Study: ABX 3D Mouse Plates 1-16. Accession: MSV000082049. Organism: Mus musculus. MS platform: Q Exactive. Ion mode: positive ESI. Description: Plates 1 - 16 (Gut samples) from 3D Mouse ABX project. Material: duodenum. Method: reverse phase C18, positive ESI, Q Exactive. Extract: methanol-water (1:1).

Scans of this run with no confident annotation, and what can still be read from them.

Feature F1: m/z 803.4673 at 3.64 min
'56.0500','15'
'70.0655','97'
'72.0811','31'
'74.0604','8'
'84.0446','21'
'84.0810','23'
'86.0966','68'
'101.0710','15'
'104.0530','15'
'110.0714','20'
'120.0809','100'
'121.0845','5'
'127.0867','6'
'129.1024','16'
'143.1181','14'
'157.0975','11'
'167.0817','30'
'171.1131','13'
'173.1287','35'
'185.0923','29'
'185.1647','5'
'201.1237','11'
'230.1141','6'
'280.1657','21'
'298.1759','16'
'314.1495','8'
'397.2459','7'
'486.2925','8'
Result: By mass alone: 173.1287 C8H17N2O2+, 171.1131 C8H15N2O2+, 167.0817 C8H11N2O2+, 157.0975 C7H13N2O2+, 143.1181 C7H15N2O+, 127.0867 C6H11N2O+, 120.0809 C8H10N+, 110.0714 C5H8N3+, 101.0710 C4H9N2O+, 86.0966 C5H12N+, 84.0810 C5H10N+, 84.0446 C4H6NO+, 74.0604 C3H8NO+, 72.0811 C4H10N+, 70.0655 C4H8N+, 56.0500 C3H6N+. Commonly read as 120.0809 (phenylalanine immonium), 110.0714 (histidine immonium), 86.0966 (leucine or isoleucine immonium), though other structures fit. No formula scored well. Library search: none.

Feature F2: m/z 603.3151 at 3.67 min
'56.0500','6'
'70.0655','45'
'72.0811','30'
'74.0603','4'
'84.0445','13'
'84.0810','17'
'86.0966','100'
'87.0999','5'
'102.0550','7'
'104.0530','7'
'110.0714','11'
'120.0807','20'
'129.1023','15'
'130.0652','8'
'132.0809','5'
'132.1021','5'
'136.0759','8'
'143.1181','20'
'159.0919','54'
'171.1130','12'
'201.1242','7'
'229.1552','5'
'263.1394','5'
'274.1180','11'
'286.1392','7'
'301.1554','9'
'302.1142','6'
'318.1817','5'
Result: Tentative composition C29H43N6O8+.
Peaks:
m/z 318.1817 C17H24N3O3+
m/z 302.1142 C15H16N3O4+
m/z 301.1554 C17H21N2O3+
m/z 286.1392 C12H20N3O5+
m/z 274.1180 C14H16N3O3+
m/z 263.1394 C14H19N2O3+
m/z 229.1552 C11H21N2O3+
m/z 201.1242 C9H17N2O3+
m/z 171.1130 C8H15N2O2+
m/z 159.0919 C10H11N2+
m/z 143.1181 C7H15N2O+
m/z 136.0759 C8H10NO+
m/z 132.1021 C6H14NO2+
m/z 132.0809 C9H10N+
m/z 130.0652 C9H8N+
m/z 120.0807 C8H10N+
m/z 110.0714 C5H8N3+
m/z 102.0550 C4H8NO2+
m/z 86.0966 C5H12N+
m/z 84.0810 C5H10N+
m/z 84.0445 C4H6NO+
m/z 74.0603 C3H8NO+
m/z 72.0811 C4H10N+
m/z 70.0655 C4H8N+
m/z 56.0500 C3H6N+

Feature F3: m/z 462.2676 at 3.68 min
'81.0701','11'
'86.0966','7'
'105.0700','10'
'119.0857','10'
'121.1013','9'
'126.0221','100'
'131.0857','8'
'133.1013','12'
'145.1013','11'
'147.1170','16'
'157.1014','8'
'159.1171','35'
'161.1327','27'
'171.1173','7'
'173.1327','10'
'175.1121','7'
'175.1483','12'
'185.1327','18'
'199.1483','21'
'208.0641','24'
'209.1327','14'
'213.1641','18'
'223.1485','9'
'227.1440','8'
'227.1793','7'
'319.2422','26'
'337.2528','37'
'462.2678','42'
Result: Tentative composition C26H40NO4S+.
Peaks:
m/z 462.2678 C26H40NO4S+ precursor
m/z 337.2528 C24H33O+ (loss of C2H7NO3S)
m/z 319.2422 C24H31+ (loss of C2H9NO4S)
m/z 227.1793 C17H23+
m/z 227.1440 C16H19O+
m/z 223.1485 C17H19+
m/z 213.1641 C16H21+
m/z 209.1327 C16H17+
m/z 208.0641 C7H14NO4S+
m/z 199.1483 C15H19+
m/z 185.1327 C14H17+
m/z 175.1483 C13H19+
m/z 175.1121 C12H15O+
m/z 173.1327 C13H17+
m/z 171.1173 C13H15+
m/z 161.1327 C12H17+
m/z 159.1171 C12H15+
m/z 157.1014 C12H13+
m/z 147.1170 C11H15+
m/z 145.1013 C11H13+
m/z 133.1013 C10H13+
m/z 131.0857 C10H11+
m/z 126.0221 C2H8NO3S+
m/z 121.1013 C9H13+
m/z 119.0857 C9H11+
m/z 105.0700 C8H9+
m/z 86.0966 C5H12N+
m/z 81.0701 C6H9+

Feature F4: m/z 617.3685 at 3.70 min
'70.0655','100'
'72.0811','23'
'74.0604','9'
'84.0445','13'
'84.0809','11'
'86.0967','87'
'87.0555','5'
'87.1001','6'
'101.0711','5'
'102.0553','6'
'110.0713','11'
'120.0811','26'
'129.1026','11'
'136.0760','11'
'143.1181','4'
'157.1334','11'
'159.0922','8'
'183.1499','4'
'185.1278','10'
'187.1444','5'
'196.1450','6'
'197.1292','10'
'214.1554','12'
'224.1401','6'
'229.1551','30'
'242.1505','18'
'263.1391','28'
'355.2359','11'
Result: C31H49N6O7+; most likely C31H48N6O7 as [M+H]+. No structure assigned. Likely class: Polypeptides.
Peaks:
m/z 263.1391 C14H19N2O3+
m/z 242.1505 C11H20N3O3+
m/z 229.1551 C11H21N2O3+
m/z 224.1401 C11H18N3O2+
m/z 214.1554 C10H20N3O2+
m/z 197.1292 C10H17N2O2+
m/z 196.1450 C10H18N3O+
m/z 187.1444 C9H19N2O2+
m/z 185.1278 C9H17N2O2+
m/z 183.1499 C10H19N2O+
m/z 159.0922 C10H11N2+
m/z 157.1334 C8H17N2O+
m/z 143.1181 C7H15N2O+
m/z 136.0760 C8H10NO+
m/z 120.0811 C8H10N+
m/z 110.0713 C5H8N3+
m/z 102.0553 C4H8NO2+
m/z 101.0711 C4H9N2O+
m/z 87.0555 C3H7N2O+
m/z 86.0967 C5H12N+
m/z 84.0809 C5H10N+
m/z 84.0445 C4H6NO+
m/z 74.0604 C3H8NO+
m/z 72.0811 C4H10N+
m/z 70.0655 C4H8N+

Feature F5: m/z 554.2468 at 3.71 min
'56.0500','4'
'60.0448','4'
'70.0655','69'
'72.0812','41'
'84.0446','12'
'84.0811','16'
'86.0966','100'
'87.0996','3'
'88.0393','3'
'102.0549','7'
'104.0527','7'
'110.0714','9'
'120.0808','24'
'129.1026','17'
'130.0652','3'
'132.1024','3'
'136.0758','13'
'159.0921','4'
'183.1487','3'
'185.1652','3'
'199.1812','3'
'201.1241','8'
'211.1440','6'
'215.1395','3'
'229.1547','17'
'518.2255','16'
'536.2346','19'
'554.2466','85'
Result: Neutral losses: 2 H2O to 518.2255. By mass alone: 136.0758 C8H10NO+, 120.0808 C8H10N+, 110.0714 C5H8N3+, 102.0549 C4H8NO2+, 86.0966 C5H12N+, 84.0811 C5H10N+, 84.0446 C4H6NO+, 72.0812 C4H10N+, 70.0655 C4H8N+. Commonly read as 120.0808 (phenylalanine immonium), 86.0966 (leucine or isoleucine immonium), 84.0811 (lysine or pipecolate immonium), though other structures fit. No formula scored well. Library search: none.

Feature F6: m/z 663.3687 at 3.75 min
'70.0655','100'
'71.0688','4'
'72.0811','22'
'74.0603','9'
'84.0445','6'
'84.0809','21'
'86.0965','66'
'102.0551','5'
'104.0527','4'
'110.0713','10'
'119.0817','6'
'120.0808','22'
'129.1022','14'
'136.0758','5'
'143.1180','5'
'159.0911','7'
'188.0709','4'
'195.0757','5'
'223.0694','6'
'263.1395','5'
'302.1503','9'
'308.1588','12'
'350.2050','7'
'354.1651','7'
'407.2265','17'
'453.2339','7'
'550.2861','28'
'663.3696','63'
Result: C30H52N6NaO9+; most likely C30H52N6O9 as [M+Na]+. No structure assigned. Another ion of the same compound would help confirm this.
Peaks:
m/z 663.3696 C30H52N6NaO9+ precursor
m/z 308.1588 C13H23N3NaO4+
m/z 302.1503 C16H20N3O3+
m/z 263.1395 C14H19N2O3+
m/z 223.0694 C8H12N2NaO4+
m/z 195.0757 C9H11N2O3+
m/z 188.0709 C11H10NO2+
m/z 159.0911 C10H11N2+
m/z 143.1180 C7H15N2O+
m/z 136.0758 C8H10NO+
m/z 120.0808 C8H10N+
m/z 119.0817 C4H11N2O2+
m/z 110.0713 C5H8N3+
m/z 102.0551 C4H8NO2+
m/z 86.0965 C5H12N+
m/z 84.0809 C5H10N+
m/z 84.0445 C4H6NO+
m/z 74.0603 C3H8NO+
m/z 72.0811 C4H10N+
m/z 70.0655 C4H8N+

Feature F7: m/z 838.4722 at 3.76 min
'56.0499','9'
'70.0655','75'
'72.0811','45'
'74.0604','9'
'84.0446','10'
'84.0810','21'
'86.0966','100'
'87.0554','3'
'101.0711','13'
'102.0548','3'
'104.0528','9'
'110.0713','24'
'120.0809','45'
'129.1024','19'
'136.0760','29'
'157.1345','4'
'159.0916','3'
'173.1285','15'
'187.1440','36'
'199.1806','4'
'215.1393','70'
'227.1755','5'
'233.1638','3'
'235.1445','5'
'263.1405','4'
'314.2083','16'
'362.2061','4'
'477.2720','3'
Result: C43H64N7O10+; most likely C43H63N7O10 as [M+H]+. No structure assigned.
Peaks:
m/z 235.1445 C13H19N2O2+
m/z 227.1755 C12H23N2O2+
m/z 215.1393 C10H19N2O3+
m/z 187.1440 C9H19N2O2+
m/z 173.1285 C8H17N2O2+
m/z 136.0760 C8H10NO+
m/z 120.0809 C8H10N+
m/z 110.0713 C5H8N3+
m/z 101.0711 C4H9N2O+
m/z 86.0966 C5H12N+
m/z 84.0810 C5H10N+
m/z 84.0446 C4H6NO+
m/z 74.0604 C3H8NO+
m/z 72.0811 C4H10N+
m/z 70.0655 C4H8N+
m/z 56.0499 C3H6N+

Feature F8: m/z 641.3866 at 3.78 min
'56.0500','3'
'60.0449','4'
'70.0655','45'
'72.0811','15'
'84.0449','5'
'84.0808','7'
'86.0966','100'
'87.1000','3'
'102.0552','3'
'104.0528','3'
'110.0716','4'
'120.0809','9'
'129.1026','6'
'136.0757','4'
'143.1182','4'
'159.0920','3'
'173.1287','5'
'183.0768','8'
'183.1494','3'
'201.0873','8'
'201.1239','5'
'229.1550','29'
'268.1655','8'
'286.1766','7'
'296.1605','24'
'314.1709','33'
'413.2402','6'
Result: C30H53N6O9+; most likely C30H52N6O9 as [M+H]+. No structure assigned.
Peaks:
m/z 413.2402 C19H33N4O6+
m/z 314.1709 C14H24N3O5+
m/z 296.1605 C14H22N3O4+
m/z 286.1766 C13H24N3O4+
m/z 268.1655 C13H22N3O3+
m/z 229.1550 C11H21N2O3+
m/z 201.1239 C9H17N2O3+
m/z 201.0873 C8H13N2O4+
m/z 183.0768 C8H11N2O3+
m/z 173.1287 C8H17N2O2+
m/z 120.0809 C8H10N+
m/z 110.0716 C5H8N3+
m/z 86.0966 C5H12N+
m/z 84.0808 C5H10N+
m/z 84.0449 C4H6NO+
m/z 72.0811 C4H10N+
m/z 70.0655 C4H8N+
m/z 60.0449 C2H6NO+

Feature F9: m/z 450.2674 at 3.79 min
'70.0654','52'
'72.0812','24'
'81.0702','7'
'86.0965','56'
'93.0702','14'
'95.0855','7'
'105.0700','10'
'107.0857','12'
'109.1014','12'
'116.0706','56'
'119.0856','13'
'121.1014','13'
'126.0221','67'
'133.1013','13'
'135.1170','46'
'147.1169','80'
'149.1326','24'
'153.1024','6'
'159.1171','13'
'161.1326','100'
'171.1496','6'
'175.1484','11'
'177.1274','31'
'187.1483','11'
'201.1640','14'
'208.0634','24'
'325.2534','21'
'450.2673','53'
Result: [M+H-2H2O]+ of C25H43NO6S; a weak lead is CC(CC(=O)NCCS(=O)(=O)O)C1CCC2C3C(O)CC4CC(O)CCC4(C)C3CCC12C or something close to it.
Peaks:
m/z 450.2673 C25H40NO4S+ precursor
m/z 325.2534 C23H33O+ (loss of C2H7NO3S)
m/z 208.0634 C7H14NO4S+
m/z 201.1640 C15H21+
m/z 187.1483 C14H19+
m/z 177.1274 C12H17O+
m/z 175.1484 C13H19+
m/z 161.1326 C12H17+
m/z 159.1171 C12H15+
m/z 149.1326 C11H17+
m/z 147.1169 C11H15+
m/z 135.1170 C10H15+
m/z 133.1013 C10H13+
m/z 126.0221 C2H8NO3S+
m/z 121.1014 C9H13+
m/z 119.0856 C9H11+
m/z 116.0706 C5H10NO2+
m/z 109.1014 C8H13+
m/z 107.0857 C8H11+
m/z 105.0700 C8H9+
m/z 95.0855 C7H11+
m/z 93.0702 C7H9+
m/z 86.0965 C5H12N+
m/z 81.0702 C6H9+
m/z 72.0812 C4H10N+
m/z 70.0654 C4H8N+

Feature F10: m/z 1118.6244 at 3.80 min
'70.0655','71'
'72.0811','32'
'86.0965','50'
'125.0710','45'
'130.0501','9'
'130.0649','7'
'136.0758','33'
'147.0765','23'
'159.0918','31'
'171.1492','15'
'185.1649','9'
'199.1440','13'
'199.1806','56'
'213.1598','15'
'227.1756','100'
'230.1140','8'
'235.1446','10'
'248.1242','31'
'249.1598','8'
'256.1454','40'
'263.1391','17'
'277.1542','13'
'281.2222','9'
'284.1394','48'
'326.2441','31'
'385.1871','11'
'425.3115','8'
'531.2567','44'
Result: Tentative composition C56H84N11O13+. Likely class: Polypeptides.
Peaks:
m/z 326.2441 C17H32N3O3+
m/z 284.1394 C16H18N3O2+
m/z 281.2222 C16H29N2O2+
m/z 277.1542 C15H21N2O3+
m/z 263.1391 C14H19N2O3+
m/z 256.1454 C15H18N3O+
m/z 249.1598 C14H21N2O2+
m/z 248.1242 C9H18N3O5+
m/z 235.1446 C13H19N2O2+
m/z 230.1140 C9H16N3O4+
m/z 227.1756 C12H23N2O2+
m/z 213.1598 C11H21N2O2+
m/z 199.1806 C11H23N2O+
m/z 199.1440 C10H19N2O2+
m/z 185.1649 C10H21N2O+
m/z 171.1492 C9H19N2O+
m/z 159.0918 C10H11N2+
m/z 147.0765 C5H11N2O3+
m/z 136.0758 C8H10NO+
m/z 130.0649 C9H8N+
m/z 130.0501 C5H8NO3+
m/z 125.0710 C6H9N2O+
m/z 86.0965 C5H12N+
m/z 72.0811 C4H10N+
m/z 70.0655 C4H8N+

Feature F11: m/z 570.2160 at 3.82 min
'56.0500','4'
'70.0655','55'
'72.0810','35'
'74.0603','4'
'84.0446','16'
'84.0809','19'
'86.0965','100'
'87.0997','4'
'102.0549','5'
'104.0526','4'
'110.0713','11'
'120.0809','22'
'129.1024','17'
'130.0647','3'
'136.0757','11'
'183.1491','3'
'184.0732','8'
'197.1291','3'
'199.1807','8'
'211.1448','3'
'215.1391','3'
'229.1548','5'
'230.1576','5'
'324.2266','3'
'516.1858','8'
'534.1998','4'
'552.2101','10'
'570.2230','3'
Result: By mass alone: 136.0757 C8H10NO+, 120.0809 C8H10N+, 110.0713 C5H8N3+, 86.0965 C5H12N+, 84.0809 C5H10N+, 84.0446 C4H6NO+, 72.0810 C4H10N+, 70.0655 C4H8N+. Commonly read as 120.0809 (phenylalanine immonium), 84.0809 (lysine or pipecolate immonium), 84.0446 (glutamate or glutamine fragment), though other structures fit. No formula scored well. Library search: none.

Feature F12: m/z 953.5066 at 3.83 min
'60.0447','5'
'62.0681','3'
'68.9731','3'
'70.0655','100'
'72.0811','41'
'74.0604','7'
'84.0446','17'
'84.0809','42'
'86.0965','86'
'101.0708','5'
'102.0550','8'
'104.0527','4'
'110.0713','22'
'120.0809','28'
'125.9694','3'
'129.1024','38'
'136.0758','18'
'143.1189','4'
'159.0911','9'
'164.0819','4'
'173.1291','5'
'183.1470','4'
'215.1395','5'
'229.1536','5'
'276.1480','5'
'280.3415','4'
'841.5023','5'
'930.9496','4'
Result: C44H70N10NaO12+; most likely C44H70N10O12 as [M+Na]+. No structure assigned. Another ion of the same compound would help confirm this.
Peaks:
m/z 276.1480 C16H19N3Na+
m/z 215.1395 C10H19N2O3+
m/z 173.1291 C8H17N2O2+
m/z 159.0911 C10H11N2+
m/z 143.1189 C7H15N2O+
m/z 136.0758 C8H10NO+
m/z 120.0809 C8H10N+
m/z 110.0713 C5H8N3+
m/z 102.0550 C4H8NO2+
m/z 101.0708 C4H9N2O+
m/z 86.0965 C5H12N+
m/z 84.0809 C5H10N+
m/z 84.0446 C4H6NO+
m/z 74.0604 C3H8NO+
m/z 72.0811 C4H10N+
m/z 70.0655 C4H8N+
m/z 60.0447 C2H6NO+

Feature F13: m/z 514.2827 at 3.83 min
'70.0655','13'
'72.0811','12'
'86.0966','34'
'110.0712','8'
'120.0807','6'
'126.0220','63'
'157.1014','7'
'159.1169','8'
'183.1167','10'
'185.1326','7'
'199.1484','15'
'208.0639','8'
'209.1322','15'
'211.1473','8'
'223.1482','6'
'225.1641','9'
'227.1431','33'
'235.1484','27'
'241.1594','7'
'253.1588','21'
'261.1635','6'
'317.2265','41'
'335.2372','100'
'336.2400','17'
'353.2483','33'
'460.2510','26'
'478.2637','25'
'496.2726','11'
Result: [M+H]+ of C26H43NO7S; best candidate, uncertain: 7-oxo-taurodeoxycholate, CC(CCC(=O)NCCS(=O)(=O)O)C1CCC2C3C(=O)CC4CC(O)CCC4(C)C3CC(O)C12C.
Peaks:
m/z 496.2726 C26H42NO6S+ (loss of H2O)
m/z 478.2637 C26H40NO5S+ (loss of 2 H2O)
m/z 460.2510 C26H38NO4S+ (loss of 3 H2O)
m/z 353.2483 C24H33O2+ (loss of C2H11NO5S)
m/z 335.2372 C24H31O+ (loss of C2H13NO6S)
m/z 317.2265 C24H29+ (loss of C2H15NO7S)
m/z 261.1635 C20H21+
m/z 253.1588 C18H21O+
m/z 241.1594 C17H21O+
m/z 235.1484 C18H19+
m/z 227.1431 C16H19O+
m/z 225.1641 C17H21+
m/z 223.1482 C17H19+
m/z 211.1473 C16H19+
m/z 209.1322 C16H17+
m/z 208.0639 C7H14NO4S+
m/z 199.1484 C15H19+
m/z 185.1326 C14H17+
m/z 183.1167 C14H15+
m/z 159.1169 C12H15+
m/z 157.1014 C12H13+
m/z 126.0220 C2H8NO3S+
m/z 120.0807 C8H10N+
m/z 86.0966 C5H12N+
m/z 72.0811 C4H10N+
m/z 70.0655 C4H8N+
Chance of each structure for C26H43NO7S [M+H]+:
7-oxo-taurodeoxycholate, CC(CCC(=O)NCCS(=O)(=O)O)C1CCC2C3C(=O)CC4CC(O)CCC4(C)C3CC(O)C12C: 0.54
none of these: 0.46

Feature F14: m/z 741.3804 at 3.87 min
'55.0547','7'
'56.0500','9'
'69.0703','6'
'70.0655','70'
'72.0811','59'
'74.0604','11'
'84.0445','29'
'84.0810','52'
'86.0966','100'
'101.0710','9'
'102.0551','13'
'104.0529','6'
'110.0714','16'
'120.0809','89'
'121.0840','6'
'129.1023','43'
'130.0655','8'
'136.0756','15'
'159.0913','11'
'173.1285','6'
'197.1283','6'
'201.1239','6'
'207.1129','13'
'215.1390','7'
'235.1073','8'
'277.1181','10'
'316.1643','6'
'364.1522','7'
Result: Tentative composition C35H54N6NaO10+. Another ion of the same compound would help confirm this.
Peaks:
m/z 235.1073 C12H15N2O3+
m/z 215.1390 C10H19N2O3+
m/z 207.1129 C11H15N2O2+
m/z 201.1239 C9H17N2O3+
m/z 197.1283 C10H17N2O2+
m/z 173.1285 C8H17N2O2+
m/z 159.0913 C10H11N2+
m/z 136.0756 C8H10NO+
m/z 130.0655 C9H8N+
m/z 120.0809 C8H10N+
m/z 110.0714 C5H8N3+
m/z 102.0551 C4H8NO2+
m/z 101.0710 C4H9N2O+
m/z 86.0966 C5H12N+
m/z 84.0810 C5H10N+
m/z 84.0445 C4H6NO+
m/z 74.0604 C3H8NO+
m/z 72.0811 C4H10N+
m/z 70.0655 C4H8N+
m/z 69.0703 C5H9+
m/z 56.0500 C3H6N+
m/z 55.0547 C4H7+

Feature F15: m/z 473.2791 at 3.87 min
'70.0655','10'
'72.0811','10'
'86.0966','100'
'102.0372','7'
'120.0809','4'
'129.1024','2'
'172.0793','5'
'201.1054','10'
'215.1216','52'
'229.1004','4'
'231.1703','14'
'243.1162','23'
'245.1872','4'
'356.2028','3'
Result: By mass alone: 86.0966 C5H12N+, 72.0811 C4H10N+, 70.0655 C4H8N+. Commonly read as 86.0966 (leucine or isoleucine immonium), though other structures fit. Candidate ion formulas, none certain: C22H41N4O5S+, score 0.24. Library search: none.

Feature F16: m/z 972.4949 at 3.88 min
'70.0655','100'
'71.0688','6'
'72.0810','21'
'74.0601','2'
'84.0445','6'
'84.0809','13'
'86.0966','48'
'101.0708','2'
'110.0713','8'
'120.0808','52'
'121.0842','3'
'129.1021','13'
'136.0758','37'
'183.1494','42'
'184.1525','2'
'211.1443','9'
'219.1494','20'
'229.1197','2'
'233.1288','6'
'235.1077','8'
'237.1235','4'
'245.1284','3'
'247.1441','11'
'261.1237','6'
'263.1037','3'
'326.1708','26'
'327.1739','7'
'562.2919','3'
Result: Tentative composition C50H67N8O12+. The selected precursor is its M+1 isotope peak.

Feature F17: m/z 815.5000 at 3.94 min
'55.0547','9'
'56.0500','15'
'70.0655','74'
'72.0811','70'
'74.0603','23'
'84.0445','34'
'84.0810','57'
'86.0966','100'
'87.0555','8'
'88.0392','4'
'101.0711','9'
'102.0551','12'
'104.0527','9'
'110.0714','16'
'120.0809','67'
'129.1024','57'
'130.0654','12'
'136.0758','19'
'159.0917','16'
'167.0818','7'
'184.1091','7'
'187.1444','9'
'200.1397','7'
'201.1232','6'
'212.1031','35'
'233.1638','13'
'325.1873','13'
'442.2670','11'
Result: By mass alone: 167.0818 C8H11N2O2+, 159.0917 C10H11N2+, 136.0758 C8H10NO+, 130.0654 C9H8N+, 120.0809 C8H10N+, 110.0714 C5H8N3+, 102.0551 C4H8NO2+, 101.0711 C4H9N2O+, 87.0555 C3H7N2O+, 86.0966 C5H12N+, 84.0810 C5H10N+, 84.0445 C4H6NO+, 74.0603 C3H8NO+, 72.0811 C4H10N+, 70.0655 C4H8N+, 56.0500 C3H6N+, 55.0547 C4H7+. Commonly read as 159.0917 (tryptophan immonium), 136.0758 (tyrosine immonium), 120.0809 (phenylalanine immonium), though other structures fit. No formula scored well. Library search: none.

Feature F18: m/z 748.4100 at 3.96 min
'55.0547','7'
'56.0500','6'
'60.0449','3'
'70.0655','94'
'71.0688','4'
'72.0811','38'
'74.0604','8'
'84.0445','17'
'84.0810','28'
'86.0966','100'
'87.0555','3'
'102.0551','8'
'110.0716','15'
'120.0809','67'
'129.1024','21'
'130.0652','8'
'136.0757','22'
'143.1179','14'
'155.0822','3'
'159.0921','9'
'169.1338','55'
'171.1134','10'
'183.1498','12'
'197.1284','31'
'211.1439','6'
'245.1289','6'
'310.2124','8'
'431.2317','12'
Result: By mass alone: 171.1134 C8H15N2O2+, 169.1338 C9H17N2O+, 159.0921 C10H11N2+, 143.1179 C7H15N2O+, 136.0757 C8H10NO+, 130.0652 C9H8N+, 120.0809 C8H10N+, 110.0716 C5H8N3+, 102.0551 C4H8NO2+, 86.0966 C5H12N+, 84.0810 C5H10N+, 84.0445 C4H6NO+, 74.0604 C3H8NO+, 72.0811 C4H10N+, 70.0655 C4H8N+, 56.0500 C3H6N+, 55.0547 C4H7+. Commonly read as 136.0757 (tyrosine immonium), 120.0809 (phenylalanine immonium), 110.0716 (histidine immonium), though other structures fit. No formula scored well. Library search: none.

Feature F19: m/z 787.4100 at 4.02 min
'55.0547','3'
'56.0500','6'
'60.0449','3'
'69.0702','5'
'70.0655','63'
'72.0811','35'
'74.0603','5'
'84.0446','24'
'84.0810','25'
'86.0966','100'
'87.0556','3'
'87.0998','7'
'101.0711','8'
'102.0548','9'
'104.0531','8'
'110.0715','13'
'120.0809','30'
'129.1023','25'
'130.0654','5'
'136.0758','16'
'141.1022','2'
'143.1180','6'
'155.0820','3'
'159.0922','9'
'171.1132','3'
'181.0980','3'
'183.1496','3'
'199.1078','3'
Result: Tentative composition C41H55N8O8+. Another ion of the same compound would help confirm this.
Peaks:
m/z 159.0922 C10H11N2+
m/z 143.1180 C7H15N2O+
m/z 136.0758 C8H10NO+
m/z 130.0654 C9H8N+
m/z 120.0809 C8H10N+
m/z 110.0715 C5H8N3+
m/z 102.0548 C4H8NO2+
m/z 101.0711 C4H9N2O+
m/z 86.0966 C5H12N+
m/z 84.0810 C5H10N+
m/z 84.0446 C4H6NO+
m/z 74.0603 C3H8NO+
m/z 72.0811 C4H10N+
m/z 70.0655 C4H8N+
m/z 69.0702 C5H9+
m/z 56.0500 C3H6N+
